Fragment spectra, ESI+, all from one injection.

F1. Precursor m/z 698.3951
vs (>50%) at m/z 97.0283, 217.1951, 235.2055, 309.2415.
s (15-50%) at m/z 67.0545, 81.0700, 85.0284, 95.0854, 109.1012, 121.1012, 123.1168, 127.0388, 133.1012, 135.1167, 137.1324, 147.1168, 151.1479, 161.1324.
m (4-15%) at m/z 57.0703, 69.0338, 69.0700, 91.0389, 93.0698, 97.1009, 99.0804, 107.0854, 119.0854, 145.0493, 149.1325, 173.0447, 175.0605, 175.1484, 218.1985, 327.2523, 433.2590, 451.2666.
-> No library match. Formula candidates: C32H60NO15+ 0.28. Low-mass fragments fit 161.1324 C12H17+, 151.1479 C11H19+, 149.1325 C11H17+, 147.1168 C11H15+, 137.1324 C10H17+, 135.1167 C10H15+, 133.1012 C10H13+, 123.1168 C9H15+, 121.1012 C9H13+, 119.0854 C9H11+, 109.1012 C8H13+, 107.0854 C8H11+, 97.1009 C7H13+, 95.0854 C7H11+, 93.0698 C7H9+, 91.0389 C3H7O3+, 85.0284 C4H5O2+, 81.0700 C6H9+, 69.0700 C5H9+, 69.0338 C4H5O+, 67.0545 C5H7+, 57.0703 C4H9+. Observed at 222 s.

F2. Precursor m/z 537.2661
vs (>50%) at m/z 505.2404 [C25H38NaO9+ (loss of CH4O)], 537.2667 [C26H42NaO10+ (precursor)].
m (4-15%) at m/z 506.2442.
-> C26H42NaO10+; most likely C26H42O10 as [M+Na]+. No structure assigned. Estimated probability 0.77. Observed at 221 s.

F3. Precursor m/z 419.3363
vs (>50%) at m/z 81.0700 [C6H9+], 95.0854 [C7H11+], 347.2943 [C23H39O2+ (loss of H8O4)], 365.3049 [C23H41O3+ (loss of 3 H2O)].
s (15-50%) at m/z 57.0703 [C4H9+], 67.0545 [C5H7+], 69.0701 [C5H9+], 71.0857 [C5H11+], 83.0856 [C6H11+], 93.0698 [C7H9+], 107.0854 [C8H11+], 109.1011 [C8H13+], 121.1011 [C9H13+], 127.1116 [C8H15O+], 135.1167 [C10H15+], 149.1325 [C11H17+], 217.1432 [C11H21O4+], 329.2835 [C23H37O+ (loss of H10O5)].
m (4-15%) at m/z 55.0546 [C4H7+], 79.0543 [C6H7+], 97.0648 [C6H9O+], 97.1012 [C7H13+], 105.0698 [C8H9+], 119.0855 [C9H11+], 123.1167 [C9H15+], 133.1010 [C10H13+], 141.1272 [C9H17O+], 145.1012 [C11H13+], 147.1165 [C11H15+], 153.1272 [C10H17O+], 163.1480 [C12H19+], 189.1636 [C14H21+], 221.1899 [C15H25O+ (loss of C8H22O5)], 231.1588 [C12H23O4+ (loss of C11H24O2)], 348.2977, 366.3091.
-> Ion formula probably C23H47O6+. Another ion of the same compound would help confirm this. Estimated probability 0.72. Observed at 216 s.

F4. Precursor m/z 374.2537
vs (>50%) at m/z 285.0385, 339.0503.
s (15-50%) at m/z 55.0547 [C4H7+], 67.0545 [C5H7+], 69.0701 [C5H9+], 79.0543 [C6H7+], 81.0336 [C5H5O+], 81.0700 [C6H9+], 83.0492 [C5H7O+], 83.0856 [C6H11+], 91.0543 [C7H7+], 93.0699 [C7H9+], 95.0491 [C6H7O+], 95.0855 [C7H11+], 97.0648 [C6H9O+], 97.1011 [C7H13+], 105.0700 [C8H9+], 107.0854 [C8H11+], 109.0648 [C7H9O+], 109.1011 [C8H13+], 111.0804 [C7H11O+], 119.0856 [C9H11+], 121.1009 [C9H13+], 125.0960 [C8H13O+], 131.0856 [C10H11+], 133.1009 [C10H13+], 135.1167 [C10H15+], 139.0753 [C8H11O2+], 147.1167 [C11H15+], 149.0960 [C10H13O+], 175.1120 [C12H15O+ (loss of C7H21NO5)], 193.1219 [C12H17O2+ (loss of C7H19NO4)], 289.1795 [C18H25O3+ (loss of CH11NO3)], 303.0487, 374.2571 [C19H36NO6+ (precursor)].
m (4-15%) at m/z 71.0494 [C4H7O+].
-> C19H36NO6+; most likely C19H32O6 as [M+NH4]+. No structure assigned. This scan alone may not settle the call. Estimated probability 0.91. Observed at 214 s.

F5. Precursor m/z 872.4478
vs (>50%) at m/z 91.0389 [C3H7O3+], 97.0284 [C5H5O2+], 127.0388 [C6H7O3+], 163.0600 [C6H11O5+], 261.2209 [C18H29O+], 353.2690 [C21H37O4+].
s (15-50%) at m/z 61.0288 [C2H5O2+], 67.0546 [C5H7+], 81.0700 [C6H9+], 85.0284 [C4H5O2+], 93.0699 [C7H9+], 95.0855 [C7H11+], 107.0854 [C8H11+], 109.1011 [C8H13+], 121.1011 [C9H13+], 123.1168 [C9H15+], 135.1167 [C10H15+], 145.0495 [C6H9O4+], 149.1324 [C11H17+], 159.1170 [C12H15+], 163.1481 [C12H19+], 173.1324 [C13H17+], 243.2105 [C18H27+], 335.2580 [C21H35O3+].
m (4-15%) at m/z 73.0286 [C3H5O2+], 79.0543 [C6H7+], 105.0698 [C8H9+], 119.0855 [C9H11+], 131.0857 [C10H11+], 133.1010 [C10H13+], 137.1322 [C10H17+], 145.1013 [C11H13+], 147.1165 [C11H15+], 161.1325 [C12H17+], 173.0439 [C7H9O5+], 187.1484 [C14H19+].
-> C39H70NO20+; most likely C39H66O20 as [M+NH4]+. No structure assigned. Estimated probability 0.76. Observed at 217 s.

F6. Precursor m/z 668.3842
vs (>50%) at m/z 217.1950 [C16H25+], 235.2054 [C16H27O+].
s (15-50%) at m/z 67.0545 [C5H7+], 81.0699 [C6H9+], 85.0285 [C4H5O2+], 91.0388 [C3H7O3+], 95.0854 [C7H11+], 97.0283 [C5H5O2+], 109.1011 [C8H13+], 123.1170 [C9H15+], 127.0390 [C6H7O3+], 133.1011 [C10H13+], 135.1166 [C10H15+], 137.1323 [C10H17+], 151.1480 [C11H19+], 161.1325 [C12H17+], 218.1982, 236.2094, 309.2416 [C19H33O3+].
m (4-15%) at m/z 57.0703 [C4H9+], 61.0288 [C2H5O2+], 69.0703 [C5H9+], 91.0546 [C7H7+], 93.0701 [C7H9+], 97.1012 [C7H13+], 99.0803 [C6H11O+], 107.0857 [C8H11+], 113.0966 [C7H13O+], 119.0858 [C9H11+], 121.1010 [C9H13+], 145.0491 [C6H9O4+], 147.1175 [C11H15+], 163.0604 [C6H11O5+], 310.2461, 327.2536 [C19H35O4+].
-> Ion formula probably C31H58NO14+. Observed at 221 s.

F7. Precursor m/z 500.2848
vs (>50%) at m/z 133.1011 [C10H13+], 147.1167 [C11H15+], 189.1637 [C14H21+], 213.1637 [C16H21+], 231.1743 [C16H23O+].
s (15-50%) at m/z 67.0546 [C5H7+], 79.0543 [C6H7+], 81.0700 [C6H9+], 91.0542 [C7H7+], 93.0699 [C7H9+], 95.0855 [C7H11+], 105.0698 [C8H9+], 107.0854 [C8H11+], 109.1012 [C8H13+], 117.0699 [C9H9+], 119.0855 [C9H11+], 121.1012 [C9H13+], 129.0697 [C10H9+], 131.0855 [C10H11+], 135.0804 [C9H11O+], 135.1167 [C10H15+], 143.0856 [C11H11+], 145.1012 [C11H13+], 147.0804 [C10H11O+], 149.0960 [C10H13O+], 157.1012 [C12H13+], 159.1168 [C12H15+], 161.0961 [C11H13O+], 171.1167 [C13H15+], 187.1480 [C14H19+], 203.1795 [C15H23+], 249.1843 [C16H25O2+], 305.2108 [C19H29O3+ (loss of C6H13NO6)].
m (4-15%) at m/z 85.0285 [C4H5O2+], 129.0548 [C6H9O3+], 175.1119 [C12H15O+].
-> C25H42NO9+; most likely C25H38O9 as [M+NH4]+. No structure assigned. Estimated probability 0.87. Observed at 214 s.

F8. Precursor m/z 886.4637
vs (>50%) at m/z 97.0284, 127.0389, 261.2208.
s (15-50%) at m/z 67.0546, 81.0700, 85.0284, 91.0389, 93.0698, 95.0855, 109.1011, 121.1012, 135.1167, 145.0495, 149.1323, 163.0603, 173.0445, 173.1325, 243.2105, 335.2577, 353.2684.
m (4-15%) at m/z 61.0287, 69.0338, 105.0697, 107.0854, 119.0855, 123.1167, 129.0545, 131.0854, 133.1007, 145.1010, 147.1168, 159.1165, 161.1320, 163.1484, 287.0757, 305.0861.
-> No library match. No formula scored well. Low-mass fragments fit 173.1325 C13H17+, 163.1484 C12H19+, 161.1320 C12H17+, 159.1165 C12H15+, 149.1323 C11H17+, 147.1168 C11H15+, 145.1010 C11H13+, 135.1167 C10H15+, 133.1007 C10H13+, 131.0854 C10H11+, 123.1167 C9H15+, 121.1012 C9H13+, 119.0855 C9H11+, 109.1011 C8H13+, 107.0854 C8H11+, 105.0697 C8H9+, 95.0855 C7H11+, 93.0698 C7H9+, 91.0389 C3H7O3+, 85.0284 C4H5O2+, 81.0700 C6H9+, 69.0338 C4H5O+, 67.0546 C5H7+, 61.0287 C2H5O2+. Observed at 219 s.

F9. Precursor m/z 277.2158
vs (>50%) at m/z 190.9862, 277.2160 [C18H29O2+ (precursor)].
s (15-50%) at m/z 67.0545 [C5H7+], 69.0702 [C5H9+], 71.0857 [C5H11+], 79.0544 [C6H7+ (loss of C12H22O2)], 81.0700 [C6H9+ (loss of C12H20O2)], 93.0698 [C7H9+ (loss of C11H20O2)], 95.0854 [C7H11+ (loss of C11H18O2)], 99.0804 [C6H11O+ (loss of C12H18O)], 107.0854 [C8H11+ (loss of C10H18O2)], 109.1010 [C8H13+ (loss of C10H16O2)], 119.0856 [C9H11+ (loss of C9H18O2)], 121.1011 [C9H13+ (loss of C9H16O2)], 133.1011 [C10H13+ (loss of C8H16O2)], 135.1168 [C10H15+ (loss of C8H14O2)], 147.1167 [C11H15+ (loss of C7H14O2)], 149.1327 [C11H17+ (loss of C7H12O2)], 208.9969, 214.0024, 235.1693 [C15H23O2+ (loss of C3H6)], 259.2059 [C18H27O+ (loss of H2O)].
m (4-15%) at m/z 55.0548 [C4H7+], 83.0858 [C6H11+ (loss of C12H18O2)], 91.0542 [C7H7+ (loss of C11H22O2)], 95.0490 [C6H7O+ (loss of C12H22O)], 105.0698 [C8H9+ (loss of C10H20O2)], 111.0805 [C7H11O+ (loss of C11H18O)], 131.0855 [C10H11+ (loss of C8H18O2)], 145.1011 [C11H13+ (loss of C7H16O2)], 151.1122 [C10H15O+ (loss of C8H14O)], 161.1326 [C12H17+ (loss of C6H12O2)], 163.1115 [C11H15O+ (loss of C7H14O)], 165.1272 [C11H17O+ (loss of C7H12O)], 171.1168, 241.1953 [C18H25+ (loss of 2 H2O)].
-> Composition C18H29O2+; not identified further. Estimated probability 1.00. Observed at 214 s.

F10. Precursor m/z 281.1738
vs (>50%) at m/z 137.0596 [C8H9O2+ (loss of C8H16O2)].
s (15-50%) at m/z 248.1279, 249.1497 [C15H21O3+ (loss of CH4O)], 267.1586 [C15H23O4+ (loss of CH2)].
m (4-15%) at m/z 81.0699 [C6H9+], 95.0855 [C7H11+ (loss of C9H14O4)], 107.0854 [C8H11+ (loss of C8H14O4)], 111.0440 [C6H7O2+ (loss of C10H18O2)], 119.0853 [C9H11+ (loss of C7H14O4)], 175.1480 [C13H19+ (loss of C3H6O4)], 185.1324 [C14H17+ (loss of C2H8O4)], 203.1430 [C14H19O+ (loss of C2H6O3)], 213.1273 [C15H17O+ (loss of CH8O3)], 221.1538 [C14H21O2+ (loss of C2H4O2)], 231.1379 [C15H19O2+ (loss of CH6O2)].
-> C16H25O4+; most likely C16H24O4 as [M+H]+. No structure assigned. Estimated probability 0.86. Observed at 218 s.

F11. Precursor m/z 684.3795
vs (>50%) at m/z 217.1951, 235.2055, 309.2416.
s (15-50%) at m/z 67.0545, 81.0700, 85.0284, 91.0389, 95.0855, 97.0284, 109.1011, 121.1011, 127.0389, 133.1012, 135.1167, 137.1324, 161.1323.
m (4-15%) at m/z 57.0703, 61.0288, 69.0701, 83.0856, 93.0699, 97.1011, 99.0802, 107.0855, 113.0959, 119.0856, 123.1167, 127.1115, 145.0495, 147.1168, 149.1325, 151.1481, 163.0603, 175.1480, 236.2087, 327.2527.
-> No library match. Formula candidates: C31H58NO15+ 0.14. Low-mass fragments fit 161.1323 C12H17+, 151.1481 C11H19+, 149.1325 C11H17+, 147.1168 C11H15+, 137.1324 C10H17+, 135.1167 C10H15+, 133.1012 C10H13+, 123.1167 C9H15+, 121.1011 C9H13+, 119.0856 C9H11+, 109.1011 C8H13+, 107.0855 C8H11+, 97.1011 C7H13+, 95.0855 C7H11+, 93.0699 C7H9+, 91.0389 C3H7O3+, 85.0284 C4H5O2+, 83.0856 C6H11+, 81.0700 C6H9+, 69.0701 C5H9+, 67.0545 C5H7+, 61.0288 C2H5O2+, 57.0703 C4H9+. Observed at 217 s.

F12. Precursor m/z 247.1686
vs (>50%) at m/z 124.0869, 247.1693 [C16H23O2+ (precursor)].
s (15-50%) at m/z 67.0546 [C5H7+ (loss of C11H16O2)], 91.0542 [C7H7+ (loss of C9H16O2)], 93.0698 [C7H9+ (loss of C9H14O2)], 95.0854 [C7H11+ (loss of C9H12O2)], 105.0697 [C8H9+ (loss of C8H14O2)], 109.1013 [C8H13+ (loss of C8H10O2)], 119.0855 [C9H11+ (loss of C7H12O2)], 131.0855 [C10H11+ (loss of C6H12O2)], 133.1014 [C10H13+ (loss of C6H10O2)], 145.1010 [C11H13+ (loss of C5H10O2)], 169.1012 [C13H13+ (loss of C3H10O2)], 187.1480 [C14H19+ (loss of C2H4O2)].
m (4-15%) at m/z 55.0547 [C4H7+ (loss of C12H16O2)], 71.0495 [C4H7O+ (loss of C12H16O)], 79.0544 [C6H7+ (loss of C10H16O2)], 81.0700 [C6H9+ (loss of C10H14O2)], 107.0855 [C8H11+ (loss of C8H12O2)], 117.0699 [C9H9+ (loss of C7H14O2)], 121.1012 [C9H13+ (loss of C7H10O2)], 135.0801 [C9H11O+ (loss of C7H12O)], 141.0698, 147.0805 [C10H11O+ (loss of C6H12O)], 147.1167 [C11H15+ (loss of C5H8O2)], 159.0807 [C11H11O+ (loss of C5H12O)], 159.1170 [C12H15+ (loss of C4H8O2)], 173.1172, 173.1320 [C13H17+ (loss of C3H6O2)], 185.1323 [C14H17+ (loss of C2H6O2)], 187.1117 [C13H15O+ (loss of C3H8O)], 201.1273 [C14H17O+ (loss of C2H6O)], 211.1485 [C16H19+ (loss of 2 H2O)], 229.1410, 229.1615.
-> Composition C16H23O2+; not identified further. Estimated probability 1.00. Observed at 215 s.

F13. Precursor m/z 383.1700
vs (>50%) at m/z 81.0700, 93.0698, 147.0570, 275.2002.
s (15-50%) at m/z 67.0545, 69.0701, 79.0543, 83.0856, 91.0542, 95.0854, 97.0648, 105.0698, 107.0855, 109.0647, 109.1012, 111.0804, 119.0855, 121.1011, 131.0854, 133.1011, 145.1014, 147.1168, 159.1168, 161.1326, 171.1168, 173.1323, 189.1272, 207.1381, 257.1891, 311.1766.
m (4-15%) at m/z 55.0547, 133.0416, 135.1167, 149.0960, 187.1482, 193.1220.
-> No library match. No formula scored well. Mass differences fit C6H8O6 to 207.1381. Low-mass fragments fit 173.1323 C13H17+, 171.1168 C13H15+, 161.1326 C12H17+, 159.1168 C12H15+, 147.1168 C11H15+, 145.1014 C11H13+, 135.1167 C10H15+, 133.1011 C10H13+, 131.0854 C10H11+, 121.1011 C9H13+, 119.0855 C9H11+, 109.1012 C8H13+, 107.0855 C8H11+, 105.0698 C8H9+, 95.0854 C7H11+, 93.0698 C7H9+, 91.0542 C7H7+, 83.0856 C6H11+, 81.0700 C6H9+, 79.0543 C6H7+, 69.0701 C5H9+, 67.0545 C5H7+, 55.0547 C4H7+. Commonly read as 91.0542 (benzyl or tropylium), though other structures fit. Observed at 223 s.

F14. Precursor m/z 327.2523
vs (>50%) at m/z 67.0545 [C5H7+], 81.0700 [C6H9+], 95.0855 [C7H11+], 109.1011 [C8H13+], 217.1951 [C16H25+ (loss of C3H10O4)], 235.2056 [C16H27O+ (loss of C3H8O3)].
s (15-50%) at m/z 57.0703 [C4H9+], 69.0701 [C5H9+], 83.0856 [C6H11+], 85.0648 [C5H9O+], 89.0596, 91.0541 [C7H7+], 93.0699 [C7H9+], 97.1011 [C7H13+], 107.0855 [C8H11+], 119.0855 [C9H11+], 121.1011 [C9H13+], 123.1167 [C9H15+], 133.1011 [C10H13+ (loss of C9H22O4)], 135.1167 [C10H15+ (loss of C9H20O4)], 137.1324 [C10H17+ (loss of C9H18O4)], 147.1166 [C11H15+ (loss of C8H20O4)], 151.1481 [C11H19+ (loss of C8H16O4)], 161.1324 [C12H17+ (loss of C7H18O4)], 309.2420 [C19H33O3+ (loss of H2O)].
m (4-15%) at m/z 55.0547 [C4H7+], 57.0339 [C3H5O+], 79.0544 [C6H7+], 97.0648 [C6H9O+], 98.9842, 99.0804 [C6H11O+], 105.0698 [C8H9+], 133.0861, 149.1325 [C11H17+ (loss of C8H18O4)], 163.1481 [C12H19+ (loss of C7H16O4)], 175.1482 [C13H19+ (loss of C6H16O4)].
-> Tentatively the lipid MG 16:2 (C19H34O4, [M+H]+). Estimated probability 0.68. Observed at 219 s.

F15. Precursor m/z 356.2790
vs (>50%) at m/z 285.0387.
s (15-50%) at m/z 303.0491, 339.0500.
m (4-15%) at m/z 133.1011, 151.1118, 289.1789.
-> Composition C20H38NO4+; not identified further. This scan alone may not settle the call. Much of the strong signal is not assigned to this ion. Observed at 222 s.

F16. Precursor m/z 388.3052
vs (>50%) at m/z 89.0596, 97.0647 [C6H9O+], 115.0752 [C6H11O2+], 159.0803 [C11H11O+], 193.1222 [C12H17O2+ (loss of C9H25NO3)], 321.2054.
s (15-50%) at m/z 57.0339 [C3H5O+], 67.0545 [C5H7+], 69.0701 [C5H9+], 71.0493 [C4H7O+], 79.0543 [C6H7+], 81.0335 [C5H5O+], 81.0700 [C6H9+], 83.0856 [C6H11+], 91.0542 [C7H7+], 93.0698 [C7H9+], 95.0491 [C6H7O+], 95.0855 [C7H11+], 97.1012 [C7H13+], 105.0699 [C8H9+], 107.0854 [C8H11+], 109.0648 [C7H9O+], 109.1012 [C8H13+], 119.0855 [C9H11+], 121.0649 [C8H9O+], 121.1012 [C9H13+], 125.0959 [C8H13O+], 131.0853 [C10H11+], 133.0858, 133.1011 [C10H13+], 135.0802 [C9H11O+], 147.1167 [C11H15+], 175.1116 [C12H15O+], 225.1477, 271.1688, 289.1790.
-> C21H42NO5+; most likely C21H38O5 as [M+NH4]+. No structure assigned. This scan alone may not settle the call. Estimated probability 0.86. Observed at 218 s.

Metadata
Source given for the study: environmental samples
Mass spectrometer: Q Exactive
Preparation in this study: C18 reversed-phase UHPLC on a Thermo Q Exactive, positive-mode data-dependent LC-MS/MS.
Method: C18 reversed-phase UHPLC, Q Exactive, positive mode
Data set: EMP 500 Metabolomics
